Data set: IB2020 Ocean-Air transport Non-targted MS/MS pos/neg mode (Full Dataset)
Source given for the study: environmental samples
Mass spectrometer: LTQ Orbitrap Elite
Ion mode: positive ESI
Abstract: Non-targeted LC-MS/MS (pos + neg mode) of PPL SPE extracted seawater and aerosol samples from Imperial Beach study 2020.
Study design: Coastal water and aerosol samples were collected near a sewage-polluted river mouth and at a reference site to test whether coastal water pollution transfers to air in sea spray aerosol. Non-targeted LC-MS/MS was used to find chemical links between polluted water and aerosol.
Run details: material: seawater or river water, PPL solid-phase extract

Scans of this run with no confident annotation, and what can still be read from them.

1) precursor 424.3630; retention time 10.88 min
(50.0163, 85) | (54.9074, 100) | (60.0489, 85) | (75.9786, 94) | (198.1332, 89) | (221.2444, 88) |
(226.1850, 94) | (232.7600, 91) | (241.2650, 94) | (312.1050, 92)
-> Composition C22H50NO6+; not identified further. This scan alone may not settle the call.

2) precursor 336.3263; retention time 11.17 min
(81.0694, 13) <C6H9+> | (83.0852, 15) <C6H11+> | (95.0850, 23) <C7H11+> | (97.1005, 17) <C7H13+> | (109.1005, 21) <C8H13+> | (123.1167, 14) <C9H15+> |
(137.1319, 13) <C10H17+ (loss of C12H25NO)> | (301.2875, 70) <C22H37+ (loss of H2O + NH3)> | (319.2986, 95) <C22H39O+ (loss of NH3)> | (336.3250, 100) <C22H42NO+ precursor>
-> Tentatively the lipid FA 22:2 amide (C22H41NO, [M+H]+).

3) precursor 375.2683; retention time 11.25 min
(69.0695, 3) <C5H9+> | (83.0850, 3) <C6H11+> | (171.0798, 9) <C12H11O+> | (173.0954, 3) <C12H13O+> | (221.0953, 3) <C16H13O+ (loss of C11H22)> | (225.1261, 4) <C16H17O+ (loss of C11H18)> |
(249.1261, 4) <C18H17O+ (loss of C9H18)> | (263.1419, 12) <C19H19O+ (loss of C8H16)> | (360.2441, 4) <C26H32O+•> | (375.2661, 100) <C27H35O+ precursor>
-> Best ion formula, uncertain: C27H35O+. This scan alone may not settle the call.

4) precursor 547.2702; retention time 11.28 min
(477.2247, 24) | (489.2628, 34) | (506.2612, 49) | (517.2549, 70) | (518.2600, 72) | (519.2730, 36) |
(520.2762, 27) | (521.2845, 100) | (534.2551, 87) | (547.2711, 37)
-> Best ion formula, uncertain: C34H35N4O3+. Another ion of the same compound would help confirm this.

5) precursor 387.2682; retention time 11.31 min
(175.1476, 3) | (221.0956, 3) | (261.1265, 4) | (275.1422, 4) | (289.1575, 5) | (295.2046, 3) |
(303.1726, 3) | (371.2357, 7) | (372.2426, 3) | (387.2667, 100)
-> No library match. Candidate ion formulas, none certain: C28H35O+ 0.82. Under C28H35O+: assigned ions: 371.2357 C27H31O+, 303.1726 C22H23O+, 295.2046 C21H27O+, 289.1575 C21H21O+, 275.1422 C20H19O+, 261.1265 C19H17O+, 221.0956 C16H13O+, 175.1476 C13H19+.

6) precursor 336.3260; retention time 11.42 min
(81.0694, 21) <C6H9+> | (83.0851, 18) <C6H11+> | (95.0850, 29) <C7H11+> | (97.1007, 23) <C7H13+> | (109.1007, 28) <C8H13+> | (123.1163, 21) <C9H15+> |
(301.2881, 68) <C22H37+ (loss of H2O + NH3)> | (319.2985, 100) <C22H39O+ (loss of NH3)> | (320.3018, 22) | (336.3251, 95) <C22H42NO+ precursor>
-> Tentatively the lipid FA 22:2 amide (C22H41NO, [M+H]+).

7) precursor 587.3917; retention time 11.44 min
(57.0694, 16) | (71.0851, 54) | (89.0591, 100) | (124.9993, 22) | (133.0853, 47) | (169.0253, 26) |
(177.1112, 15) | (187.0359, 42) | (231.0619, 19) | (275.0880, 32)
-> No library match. Candidate ion formulas, none certain: C33H56NaO7+ 0.40; C28H60O10P+ 0.16. Fragments with one fitting formula: 133.0853 C6H13O3+, 89.0591 C4H9O2+, 71.0851 C5H11+, 57.0694 C4H9+. Often a marker: 133.0853 (polyethylene glycol unit), 89.0591 (polyethylene glycol unit); isomers are possible.

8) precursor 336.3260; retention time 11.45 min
(81.0694, 15) <C6H9+> | (95.0850, 24) <C7H11+> | (97.1006, 17) <C7H13+> | (109.1007, 22) <C8H13+> | (121.1006, 14) <C9H13+> | (123.1162, 16) <C9H15+> |
(135.1163, 14) <C10H15+> | (301.2880, 60) <C22H37+ (loss of H2O + NH3)> | (319.2985, 100) <C22H39O+ (loss of NH3)> | (336.3251, 66) <C22H42NO+ precursor>
-> Composition C22H42NO+; not identified further.

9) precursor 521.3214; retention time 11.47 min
(146.9813, 6) <C2H5NaO4P+> | (191.0073, 2) | (235.0334, 15) <C6H13NaO6P+> | (285.2027, 86) <C14H30NaO4+> | (321.1430, 2) | (329.2281, 3) |
(347.1582, 4) <C14H29NaO6P+ (loss of C10H22O2)> | (365.1688, 30) <C14H31NaO7P+ (loss of C10H20O)> | (409.1949, 8) <C16H35NaO8P+ (loss of C8H16)> | (521.3190, 100) <C24H51NaO8P+ precursor>
-> [M+Na]+ of C24H51O8P; a weak lead is bis[2-[2-(2-ethylhexoxy)ethoxy]ethyl] hydrogen phosphate, CCCCC(CC)COCCOCCOP(=O)(O)OCCOCCOCC(CC)CCCC or something close to it.

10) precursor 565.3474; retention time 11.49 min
(235.0332, 16) <C6H13NaO6P+> | (279.0592, 23) <C8H17NaO7P+> | (285.2024, 53) <C14H30NaO4+> | (321.1430, 4) <C12H27NaO6P+> | (329.2284, 49) <C16H34NaO5+> | (347.1576, 4) <C14H29NaO6P+> |
(365.1683, 29) <C14H31NaO7P+> | (409.1946, 8) <C16H35NaO8P+ (loss of C10H20O)> | (529.2583, 5) | (565.3443, 100) <C26H55NaO9P+ precursor>
-> C26H55NaO9P+; most likely C26H55O9P as [M+Na]+. No structure assigned.

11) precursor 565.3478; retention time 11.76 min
(146.9814, 6) <C2H5NaO4P+> | (235.0336, 23) <C6H13NaO6P+> | (279.0598, 13) <C8H17NaO7P+> | (285.2029, 69) <C14H30NaO4+> | (321.1426, 6) <C12H27NaO6P+> | (329.2288, 28) <C16H34NaO5+> |
(347.1591, 5) | (365.1688, 36) <C14H31NaO7P+> | (409.1956, 4) <C16H35NaO8P+ (loss of C10H20O)> | (565.3448, 100) <C26H55NaO9P+ precursor>
-> C26H55NaO9P+; most likely C26H55O9P as [M+Na]+. No structure assigned.

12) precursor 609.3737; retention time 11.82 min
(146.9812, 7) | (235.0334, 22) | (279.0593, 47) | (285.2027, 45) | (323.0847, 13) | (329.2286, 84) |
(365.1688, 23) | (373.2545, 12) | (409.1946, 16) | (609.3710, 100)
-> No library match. Candidate ion formulas, none certain: C28H59NaO10P+ 0.54. The first would be C28H59O10P as [M+Na]+. Under C28H59NaO10P+: fragments: 409.1946 C16H35NaO8P+, 373.2545 C18H38NaO6+, 365.1688 C14H31NaO7P+, 329.2286 C16H34NaO5+, 285.2027 C14H30NaO4+, 279.0593 C8H17NaO7P+, 235.0334 C6H13NaO6P+, 146.9812 C2H5NaO4P+.

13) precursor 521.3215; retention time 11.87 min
(146.9813, 4) <C2H5NaO4P+> | (191.0074, 12) <C4H9NaO5P+> | (235.0335, 12) <C6H13NaO6P+> | (241.1766, 16) <C12H26NaO3+> | (285.2025, 59) <C14H30NaO4+> | (321.1424, 22) <C12H27NaO6P+> |
(365.1685, 23) <C14H31NaO7P+ (loss of C10H20O)> | (385.1776, 5) | (409.1945, 11) <C16H35NaO8P+ (loss of C8H16)> | (521.3187, 100) <C24H51NaO8P+ precursor>
-> [M+Na]+ of C24H51O8P; a weak lead is bis[2-[2-(2-ethylhexoxy)ethoxy]ethyl] hydrogen phosphate, CCCCC(CC)COCCOCCOP(=O)(O)OCCOCCOCC(CC)CCCC or something close to it.

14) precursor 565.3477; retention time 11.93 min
(146.9815, 5) <C2H5NaO4P+> | (235.0335, 19) <C6H13NaO6P+> | (279.0595, 13) <C8H17NaO7P+> | (285.2029, 66) <C14H30NaO4+> | (321.1423, 5) <C12H27NaO6P+> | (329.2291, 24) <C16H34NaO5+> |
(347.1580, 6) <C14H29NaO6P+> | (365.1691, 33) <C14H31NaO7P+> | (453.2207, 4) <C18H39NaO9P+ (loss of C8H16)> | (565.3451, 100) <C26H55NaO9P+ precursor>
-> C26H55NaO9P+; most likely C26H55O9P as [M+Na]+. No structure assigned.

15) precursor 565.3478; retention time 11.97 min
(146.9811, 5) <C2H5NaO4P+> | (235.0333, 21) <C6H13NaO6P+> | (279.0595, 13) <C8H17NaO7P+> | (285.2027, 70) <C14H30NaO4+> | (321.1421, 6) <C12H27NaO6P+> | (329.2285, 26) <C16H34NaO5+> |
(347.1583, 5) <C14H29NaO6P+> | (365.1685, 35) <C14H31NaO7P+> | (409.1947, 4) <C16H35NaO8P+ (loss of C10H20O)> | (565.3445, 100) <C26H55NaO9P+ precursor>
-> C26H55NaO9P+; most likely C26H55O9P as [M+Na]+. No structure assigned.
